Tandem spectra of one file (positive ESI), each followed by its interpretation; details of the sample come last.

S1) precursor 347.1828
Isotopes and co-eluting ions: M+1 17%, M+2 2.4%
347.1829 100 precursor
329.1722 7 C18H26NaO4+ (H2O lost)
311.1642 1
230.1284 1
Assignment: Tentative composition C18H28NaO5+. Elutes at 668 s. CE 32.
Chance of each structure for C18H28O5 [M+Na]+: CCC=CCC1C(O)CC(=O)C1C=CC(O)CCCCC(=O)O (15%); CCC1C(=O)CC(O)C1C=CC(O)CC=CCCCCC(=O)O (9%); CCC(O)C=CC1C(O)CC(=O)C1CC=CCCCCC(=O)O (6%); CCCCCC(O)C=CC1=C(CCCCC(=O)O)C(=O)CC1O (in silico) (3%); something else (67%)

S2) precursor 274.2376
274.2405 15 precursor
256.1785 8
228.1850 7
219.8686 4
218.1263 6
214.1669 18
186.1009 5
185.1538 100 C11H21O2+ (C4H11NO lost)
183.9137 4
172.1213 6
158.1052 11
157.1012 5
144.0881 9
143.0862 7
131.0864 4 C10H11+
130.0740 7
129.0701 8
118.0740 5
Assignment: Likely formula C15H32NO3 ([M]+, ion C15H32NO3+). A better scan would help confirm this. The spectrum may be mixed. Elutes at 669 s. CE 32.
Chance of each structure for C15H32NO3 [M]+: CCCCCCCCC(=O)OCC[N+](C)(C)CCO (in silico) (10%); something else (90%)

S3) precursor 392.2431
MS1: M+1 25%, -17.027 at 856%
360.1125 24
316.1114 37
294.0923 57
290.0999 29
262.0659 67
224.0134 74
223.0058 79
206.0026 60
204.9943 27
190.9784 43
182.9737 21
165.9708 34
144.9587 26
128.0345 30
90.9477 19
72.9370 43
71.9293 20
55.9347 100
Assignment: Tentative composition C22H34NO5+. A better scan would help confirm this. Some main peaks are unassigned, so the spectrum may be mixed. Elutes at 669 s. CE 32.

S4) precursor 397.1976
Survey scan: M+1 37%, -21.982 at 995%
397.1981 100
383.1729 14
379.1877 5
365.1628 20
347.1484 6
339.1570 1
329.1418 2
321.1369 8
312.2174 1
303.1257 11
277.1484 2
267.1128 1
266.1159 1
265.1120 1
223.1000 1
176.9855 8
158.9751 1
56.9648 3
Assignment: Ion formula C22H30NaO5+; adduct and structure open. A better scan would help confirm this. Elutes at 669 s. CE 32.

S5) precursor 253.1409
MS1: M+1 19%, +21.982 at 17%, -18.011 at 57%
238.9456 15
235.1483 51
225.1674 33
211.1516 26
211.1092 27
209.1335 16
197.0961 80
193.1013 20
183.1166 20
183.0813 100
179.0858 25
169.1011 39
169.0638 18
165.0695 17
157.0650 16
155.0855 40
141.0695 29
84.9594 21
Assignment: Likely inorganic or metal-containing ion. A better scan would help confirm this. Elutes at 669 s. CE 32.

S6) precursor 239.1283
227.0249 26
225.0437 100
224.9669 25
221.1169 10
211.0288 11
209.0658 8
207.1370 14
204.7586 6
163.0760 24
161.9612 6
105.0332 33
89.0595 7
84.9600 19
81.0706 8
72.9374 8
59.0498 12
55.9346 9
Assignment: Small ions: 105.0332 C7H5O+, 89.0595 C4H9O2+. Commonly read as 105.0332 (benzoyl), though other structures fit. Formula: undetermined. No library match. The spectrum may be mixed. Elutes at 669 s. CE 32.

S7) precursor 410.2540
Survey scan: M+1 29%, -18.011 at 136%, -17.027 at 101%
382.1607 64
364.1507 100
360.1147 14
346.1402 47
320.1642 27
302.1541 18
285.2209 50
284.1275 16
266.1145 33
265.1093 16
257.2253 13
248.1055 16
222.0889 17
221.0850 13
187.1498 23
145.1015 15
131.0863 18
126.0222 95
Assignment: Tentative composition C22H36NO6+. Elutes at 669 s. CE 32.

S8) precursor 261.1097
243.1748 100
225.1645 27
215.1801 69
201.1635 85
189.1636 57
159.1177 37 C12H15+
145.1015 71 C11H13+
133.1012 30 C10H13+
131.0856 83 C10H11+
121.1015 29 C9H13+
119.0854 38 C9H11+
117.0697 60 C9H9+
107.0857 30 C8H11+
105.0700 39 C8H9+
93.0698 39 C7H9+
91.0544 41 C7H7+
81.0702 36 C6H9+
71.0130 37 C3H3O2+
Assignment: Tentative composition C13H18NaO4+. This spectrum alone may not be enough to confirm it. The spectrum may be mixed. Elutes at 670 s. CE 32.

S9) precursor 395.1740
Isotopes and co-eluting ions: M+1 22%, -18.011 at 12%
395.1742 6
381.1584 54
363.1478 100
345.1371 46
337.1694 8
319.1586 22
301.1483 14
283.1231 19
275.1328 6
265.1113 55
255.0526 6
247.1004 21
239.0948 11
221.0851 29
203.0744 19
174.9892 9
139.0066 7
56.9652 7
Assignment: Probably not a sample metabolite as such: calcium adduct ion, CaC16H34NO5Cl+. Elutes at 670 s. CE 32.

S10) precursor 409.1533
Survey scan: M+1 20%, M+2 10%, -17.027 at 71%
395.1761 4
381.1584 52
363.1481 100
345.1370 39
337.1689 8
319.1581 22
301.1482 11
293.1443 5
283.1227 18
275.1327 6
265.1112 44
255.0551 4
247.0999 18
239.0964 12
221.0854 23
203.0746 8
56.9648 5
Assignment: Losses from the precursor: CO to 381.1584, CH2O2 to 363.1481, CH2O2 + H2O to 345.1370, C6H10O5 to 247.0999. Formula: undetermined. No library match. Elutes at 670 s. CE 32.

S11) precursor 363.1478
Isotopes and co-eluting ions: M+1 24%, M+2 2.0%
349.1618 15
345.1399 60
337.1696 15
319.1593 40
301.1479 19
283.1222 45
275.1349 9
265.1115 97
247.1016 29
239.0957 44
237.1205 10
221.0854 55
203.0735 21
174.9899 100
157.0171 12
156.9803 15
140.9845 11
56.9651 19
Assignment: Probably not a sample metabolite as such: calcium adduct ion, CaC15H30NO4Cl+. Elutes at 670 s. CE 32.

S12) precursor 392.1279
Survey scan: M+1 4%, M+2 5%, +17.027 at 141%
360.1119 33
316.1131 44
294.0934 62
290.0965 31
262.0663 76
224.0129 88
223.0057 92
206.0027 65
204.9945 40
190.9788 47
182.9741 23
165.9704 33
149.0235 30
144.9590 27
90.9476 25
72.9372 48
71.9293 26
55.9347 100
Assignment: Probably not a sample metabolite as such: iron adduct ion, FeC16H31NO4Cl+. Elutes at 670 s. CE 32.

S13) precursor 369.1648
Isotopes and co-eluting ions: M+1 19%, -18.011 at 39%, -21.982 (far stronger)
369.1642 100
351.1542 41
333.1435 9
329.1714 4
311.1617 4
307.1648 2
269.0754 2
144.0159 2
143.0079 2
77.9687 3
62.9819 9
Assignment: Losses from the precursor: H2O to 351.1542, 2 H2O to 333.1435. Formula: undetermined. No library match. Elutes at 670 s. CE 32.

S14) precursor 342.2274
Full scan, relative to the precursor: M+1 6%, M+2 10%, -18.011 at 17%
307.1910 15 C18H27O4+ (H2O + NH3 lost)
289.1786 58
271.1684 100
261.1839 19
243.1730 34
225.1631 22 C17H21+
217.1573 14
187.0758 14 C12H11O2+
169.1024 19
155.0855 16 C12H11+
145.1017 15 C11H13+
143.0858 17 C11H11+
131.0858 22 C10H11+
129.0693 16 C10H9+
117.0697 21 C9H9+
105.0695 17 C8H9+
91.0541 14 C7H7+
81.0333 21 C5H5O+
Assignment: Likely formula C18H28O5 ([M+NH4]+, ion C18H32NO5+). Elutes at 671 s. CE 32.
Chance of each structure for C18H28O5 [M+NH4]+: 2,3-dinor-prostaglandin E2, CCCCCC(O)C=CC1C(O)CC(=O)C1CC=CCC(=O)O (24%); something else (76%)

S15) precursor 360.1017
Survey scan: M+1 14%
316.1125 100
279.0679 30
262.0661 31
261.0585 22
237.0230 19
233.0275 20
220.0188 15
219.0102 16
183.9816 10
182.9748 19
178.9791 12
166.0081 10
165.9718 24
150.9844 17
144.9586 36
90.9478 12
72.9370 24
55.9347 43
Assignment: Probably not a sample metabolite as such: iron adduct ion, FeC18H24O4+. Elutes at 671 s. CE 32.

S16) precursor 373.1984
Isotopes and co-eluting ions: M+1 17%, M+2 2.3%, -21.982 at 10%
373.1988 100 precursor
355.1877 6 C20H28NaO4+ (H2O lost)
303.1560 1 C16H24NaO4+ (C4H6O lost)
Assignment: Likely formula C20H30O5 ([M+Na]+, ion C20H30NaO5+). Elutes at 671 s. CE 32.
Chance of each structure for C20H30O5 [M+Na]+: C=CC1(C)CC(=O)C2(O)C(C)(O1)C(O)C=C1C(C)(C)CCC(O)C12C (15%); CC(C)=CCC1C(=O)C(C(=O)C(C)C)C(=O)C1(O)C(=O)CCC(C)C (12%); something else (73%)

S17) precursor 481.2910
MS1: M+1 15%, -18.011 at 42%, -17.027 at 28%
463.2813 100 C25H39N2O6+ (H2O lost)
445.2706 18 C25H37N2O5+ (2 H2O lost)
419.8557 12
303.8052 12
299.2007 18 C20H27O2+
263.1982 11
182.0446 9 C8H8NO4+
157.0601 12 C6H9N2O3+
156.0661 12 C7H10NO3+
105.0715 10
84.0446 9 C4H6NO+
67.0554 7
Assignment: Tentative composition C25H41N2O7+. Elutes at 671 s. CE 32.

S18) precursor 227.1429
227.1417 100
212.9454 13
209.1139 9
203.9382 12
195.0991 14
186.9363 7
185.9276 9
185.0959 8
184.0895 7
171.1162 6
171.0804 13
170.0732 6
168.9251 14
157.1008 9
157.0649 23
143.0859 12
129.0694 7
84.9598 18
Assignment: Losses from the precursor: C3H6 to 185.0959, C4H8 to 171.0804. Small ions: 157.1008 C12H13+, 143.0859 C11H11+. Formula: undetermined. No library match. The spectrum may be mixed. Elutes at 671 s. CE 32.

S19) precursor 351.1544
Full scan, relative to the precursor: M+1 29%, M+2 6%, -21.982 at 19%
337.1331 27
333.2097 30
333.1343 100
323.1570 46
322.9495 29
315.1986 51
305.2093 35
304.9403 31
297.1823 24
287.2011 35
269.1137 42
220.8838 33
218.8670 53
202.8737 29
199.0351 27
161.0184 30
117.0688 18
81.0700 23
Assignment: Small ions: 81.0700 C6H9+. Formula: undetermined. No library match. Elutes at 672 s. CE 32.

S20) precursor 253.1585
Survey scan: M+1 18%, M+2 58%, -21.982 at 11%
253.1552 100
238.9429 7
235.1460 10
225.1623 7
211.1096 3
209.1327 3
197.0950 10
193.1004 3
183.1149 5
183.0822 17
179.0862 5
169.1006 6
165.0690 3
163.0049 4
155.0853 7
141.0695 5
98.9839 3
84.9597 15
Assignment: Losses from the precursor: C4H8 to 197.0950. Small ions: 155.0853 C12H11+, 141.0695 C11H9+. Formula: undetermined. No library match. Elutes at 672 s. CE 32.

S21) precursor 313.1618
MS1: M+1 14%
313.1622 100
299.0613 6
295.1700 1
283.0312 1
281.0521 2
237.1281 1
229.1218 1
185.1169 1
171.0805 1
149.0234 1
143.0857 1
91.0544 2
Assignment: Small ions: 143.0857 C11H11+, 91.0544 C7H7+. Commonly read as 91.0544 (benzyl or tropylium), though other structures fit. Formula: undetermined. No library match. Elutes at 673 s. CE 32.

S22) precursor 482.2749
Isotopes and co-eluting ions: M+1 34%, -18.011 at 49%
467.9092 9
464.2649 100 C25H38NO7+ (H2O lost)
446.2545 20 C25H36NO6+ (2 H2O lost)
419.8528 15
405.8751 7
303.8110 7
291.8079 7
263.2011 30 C17H27O2+
245.1914 10
200.0553 18 C8H10NO5+
182.0465 13
174.0769 11 C7H12NO4+
161.1325 10 C12H17+
161.0972 8 C11H13O+
147.1176 8 C11H15+
133.1012 9 C10H13+
105.0704 8 C8H9+
81.0702 9 C6H9+
Assignment: Likely formula C25H39NO8 ([M+H]+, ion C25H40NO8+). Elutes at 673 s. CE 32.

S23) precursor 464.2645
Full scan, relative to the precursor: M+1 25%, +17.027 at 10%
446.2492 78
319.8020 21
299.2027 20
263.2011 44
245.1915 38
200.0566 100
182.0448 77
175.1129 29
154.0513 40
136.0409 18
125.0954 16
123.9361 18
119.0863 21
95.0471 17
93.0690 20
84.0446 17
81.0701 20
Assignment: Ion formula C25H38NO7+; adduct and structure open. A better scan would help confirm this. Elutes at 674 s. CE 32.

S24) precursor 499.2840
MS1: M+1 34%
499.2867 68 precursor
481.2756 23
303.2305 100
285.2173 15 C15H29N2O3+
281.6894 18
223.0704 20
205.0644 68
151.9832 19
145.0610 76 C5H9N2O3+
133.0996 18
102.0554 26 C4H8NO2+
102.0375 33 C4H8NS+
80.9483 19
Assignment: Tentative composition C25H43N2O6S+. Elutes at 674 s. CE 32.

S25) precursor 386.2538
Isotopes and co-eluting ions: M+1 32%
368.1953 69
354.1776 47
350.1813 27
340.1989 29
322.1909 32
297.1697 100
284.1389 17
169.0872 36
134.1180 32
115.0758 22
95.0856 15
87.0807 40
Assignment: Small ions: 134.1180 C6H16NO2+, 115.0758 C6H11O2+, 95.0856 C7H11+, 87.0807 C5H11O+. Formula: undetermined. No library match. Elutes at 674 s. CE 32.

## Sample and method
MS platform: Thermo Q Exactive HF-X Orbitrap
Study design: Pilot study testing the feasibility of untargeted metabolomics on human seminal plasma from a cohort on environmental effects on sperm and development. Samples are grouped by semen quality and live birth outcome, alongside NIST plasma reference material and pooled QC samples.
Run type: pooled QC
Run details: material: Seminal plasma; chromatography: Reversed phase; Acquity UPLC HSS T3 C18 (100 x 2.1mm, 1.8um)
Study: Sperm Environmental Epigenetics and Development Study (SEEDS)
